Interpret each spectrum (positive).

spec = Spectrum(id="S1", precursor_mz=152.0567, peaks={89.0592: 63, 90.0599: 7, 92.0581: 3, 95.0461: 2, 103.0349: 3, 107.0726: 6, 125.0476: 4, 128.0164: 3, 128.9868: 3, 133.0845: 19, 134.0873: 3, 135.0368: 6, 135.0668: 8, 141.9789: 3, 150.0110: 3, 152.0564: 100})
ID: Ion formula C5H6N5O+; adduct and structure open. A better scan would help confirm this. Retention 0.5 min.

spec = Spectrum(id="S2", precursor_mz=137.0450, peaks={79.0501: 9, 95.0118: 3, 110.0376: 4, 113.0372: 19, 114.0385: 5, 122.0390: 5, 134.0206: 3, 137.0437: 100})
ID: Best ion formula, uncertain: C4H9O5+. A better scan would help confirm this. Retention 0.5 min.

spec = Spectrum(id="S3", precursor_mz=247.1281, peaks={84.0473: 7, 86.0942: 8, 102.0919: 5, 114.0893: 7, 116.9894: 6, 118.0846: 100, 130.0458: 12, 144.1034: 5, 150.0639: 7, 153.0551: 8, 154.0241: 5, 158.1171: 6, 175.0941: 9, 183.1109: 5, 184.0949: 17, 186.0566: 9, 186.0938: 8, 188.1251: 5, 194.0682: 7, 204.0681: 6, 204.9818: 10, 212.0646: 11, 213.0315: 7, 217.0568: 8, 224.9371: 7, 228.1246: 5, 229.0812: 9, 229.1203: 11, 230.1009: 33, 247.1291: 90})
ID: Ion C10H19N2O5+, likely [M+H]+ of C10H18N2O5; structure open. Retention 0.6 min.

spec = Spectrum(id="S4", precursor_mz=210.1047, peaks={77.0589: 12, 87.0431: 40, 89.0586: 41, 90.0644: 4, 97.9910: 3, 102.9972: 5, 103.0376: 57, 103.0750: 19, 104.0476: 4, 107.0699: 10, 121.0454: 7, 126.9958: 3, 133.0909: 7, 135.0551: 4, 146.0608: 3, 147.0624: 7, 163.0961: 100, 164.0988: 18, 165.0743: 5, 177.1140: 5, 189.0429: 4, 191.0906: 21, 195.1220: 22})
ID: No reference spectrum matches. Formula: undetermined. Retention 1.0 min.

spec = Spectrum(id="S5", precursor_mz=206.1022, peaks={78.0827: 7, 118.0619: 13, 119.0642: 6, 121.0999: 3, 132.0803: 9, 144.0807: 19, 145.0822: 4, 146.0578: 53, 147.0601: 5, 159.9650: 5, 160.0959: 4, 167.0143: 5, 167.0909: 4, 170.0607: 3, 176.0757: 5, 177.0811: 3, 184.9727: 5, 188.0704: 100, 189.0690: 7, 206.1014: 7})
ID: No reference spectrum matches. Formula: undetermined. Retention 1.4 min.

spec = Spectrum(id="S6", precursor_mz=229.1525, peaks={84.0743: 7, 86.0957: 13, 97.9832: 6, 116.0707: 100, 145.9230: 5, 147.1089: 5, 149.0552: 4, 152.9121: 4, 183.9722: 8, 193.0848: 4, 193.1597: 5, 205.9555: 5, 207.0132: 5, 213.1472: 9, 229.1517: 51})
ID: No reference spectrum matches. Formula: undetermined. Fragments with one fitting formula: 86.0957 C5H12N+. Retention 1.7 min.

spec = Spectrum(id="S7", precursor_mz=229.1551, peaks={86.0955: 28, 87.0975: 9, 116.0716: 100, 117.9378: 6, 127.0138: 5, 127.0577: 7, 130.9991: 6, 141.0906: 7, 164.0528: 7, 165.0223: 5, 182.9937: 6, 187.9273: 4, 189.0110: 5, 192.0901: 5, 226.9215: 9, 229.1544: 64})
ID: Ion formula C11H21N2O3+; adduct and structure open. A better scan would help confirm this. Retention 1.7 min.

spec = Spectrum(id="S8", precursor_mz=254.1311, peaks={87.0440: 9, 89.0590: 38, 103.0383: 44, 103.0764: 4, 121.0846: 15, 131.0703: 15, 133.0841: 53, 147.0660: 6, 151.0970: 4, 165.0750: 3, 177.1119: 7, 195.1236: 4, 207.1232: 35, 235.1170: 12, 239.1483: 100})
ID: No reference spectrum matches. Formula: undetermined. Retention 1.8 min.

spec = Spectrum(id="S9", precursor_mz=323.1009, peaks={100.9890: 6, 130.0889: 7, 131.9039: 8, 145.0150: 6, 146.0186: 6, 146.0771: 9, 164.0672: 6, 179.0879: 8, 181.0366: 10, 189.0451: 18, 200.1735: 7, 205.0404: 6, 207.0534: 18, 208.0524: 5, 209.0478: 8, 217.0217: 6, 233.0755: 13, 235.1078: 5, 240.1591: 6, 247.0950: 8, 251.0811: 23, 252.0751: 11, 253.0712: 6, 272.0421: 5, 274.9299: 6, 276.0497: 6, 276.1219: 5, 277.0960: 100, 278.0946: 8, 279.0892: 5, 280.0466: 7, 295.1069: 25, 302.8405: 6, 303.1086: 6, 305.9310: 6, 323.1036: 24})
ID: Ion C18H15N2O4+, likely [M+H]+ of C18H14N2O4; structure open. A better scan would help confirm this. Retention 1.9 min.
Annotated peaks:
207.0534 = C10H9NO4+•
251.0811 = C15H11N2O2+ loss of C3H4O2
277.0960 = C17H13N2O2+ loss of CH2O2
295.1069 = C17H15N2O3+ loss of CO
323.1036 = C18H15N2O4+ (precursor)

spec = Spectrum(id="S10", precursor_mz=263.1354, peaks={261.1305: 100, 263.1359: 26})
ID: Best ion formula, uncertain: C12H20N2NaO3+. This ion alone may not settle the call. Retention 1.9 min.

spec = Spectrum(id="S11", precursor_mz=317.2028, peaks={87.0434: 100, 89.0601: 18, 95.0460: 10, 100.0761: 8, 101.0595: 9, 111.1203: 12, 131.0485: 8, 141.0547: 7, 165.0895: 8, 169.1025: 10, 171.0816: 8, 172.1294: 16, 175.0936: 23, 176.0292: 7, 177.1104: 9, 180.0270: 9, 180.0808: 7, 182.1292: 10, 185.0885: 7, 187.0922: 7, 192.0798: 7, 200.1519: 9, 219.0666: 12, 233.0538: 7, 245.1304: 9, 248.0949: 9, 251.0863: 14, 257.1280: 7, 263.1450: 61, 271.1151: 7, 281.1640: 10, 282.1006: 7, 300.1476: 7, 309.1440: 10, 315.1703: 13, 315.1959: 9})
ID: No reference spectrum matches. Formula: undetermined. Fragments with one fitting formula: 100.0761 C5H10NO+, 89.0601 C4H9O2+, 87.0434 C4H7O2+. Often a marker: 89.0601 (polyethylene glycol unit); isomers are possible. Retention 2.0 min.

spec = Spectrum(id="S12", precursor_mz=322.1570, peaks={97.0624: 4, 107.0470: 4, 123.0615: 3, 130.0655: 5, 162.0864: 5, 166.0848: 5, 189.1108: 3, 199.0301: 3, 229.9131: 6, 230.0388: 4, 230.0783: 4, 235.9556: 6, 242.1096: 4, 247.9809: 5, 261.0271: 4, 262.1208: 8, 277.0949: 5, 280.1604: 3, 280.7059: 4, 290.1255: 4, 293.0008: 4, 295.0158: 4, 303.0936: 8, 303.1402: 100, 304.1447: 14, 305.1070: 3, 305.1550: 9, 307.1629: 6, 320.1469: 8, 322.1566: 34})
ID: Best ion formula, uncertain: C19H20N3O2+. A better scan would help confirm this. Retention 2.0 min.

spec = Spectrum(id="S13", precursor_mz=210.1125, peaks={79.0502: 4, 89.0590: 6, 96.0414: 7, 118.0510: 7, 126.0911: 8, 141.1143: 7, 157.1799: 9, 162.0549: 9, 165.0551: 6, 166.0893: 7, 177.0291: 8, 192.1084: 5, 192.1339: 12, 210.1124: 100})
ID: Best ion formula, uncertain: C11H16NO3+. Retention 2.1 min.

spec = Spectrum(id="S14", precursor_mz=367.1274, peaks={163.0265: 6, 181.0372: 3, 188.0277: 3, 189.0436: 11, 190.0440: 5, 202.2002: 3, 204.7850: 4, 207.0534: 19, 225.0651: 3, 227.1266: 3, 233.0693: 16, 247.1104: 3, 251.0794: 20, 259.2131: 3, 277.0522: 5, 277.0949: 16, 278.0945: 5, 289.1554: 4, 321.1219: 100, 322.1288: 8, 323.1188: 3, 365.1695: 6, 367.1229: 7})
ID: Best ion formula, uncertain: C20H19N2O5+. A better scan would help confirm this. Retention 2.2 min.
Annotated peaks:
207.0534 = C10H9NO4+•
233.0693 = C15H9N2O+ loss of C5H10O4
251.0794 = C15H11N2O2+ loss of C5H8O3
277.0949 = C17H13N2O2+ loss of C3H6O3
321.1219 = C19H17N2O3+ loss of CH2O2

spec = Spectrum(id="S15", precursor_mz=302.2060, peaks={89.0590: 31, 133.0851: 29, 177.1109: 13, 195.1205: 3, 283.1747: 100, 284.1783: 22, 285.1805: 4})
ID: Probably not a sample metabolite as such: magnesium adduct ion, MgC16H31O2Na+. Retention 2.2 min.

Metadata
Source: Homo sapiens
Acquired on: maXis
Preparation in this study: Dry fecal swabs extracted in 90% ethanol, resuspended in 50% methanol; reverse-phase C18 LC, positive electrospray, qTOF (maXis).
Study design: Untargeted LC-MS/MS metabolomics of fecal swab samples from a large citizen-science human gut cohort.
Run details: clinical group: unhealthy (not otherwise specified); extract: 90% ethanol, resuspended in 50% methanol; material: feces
Study: AmericanGut3K dataset
Tags: Fecal
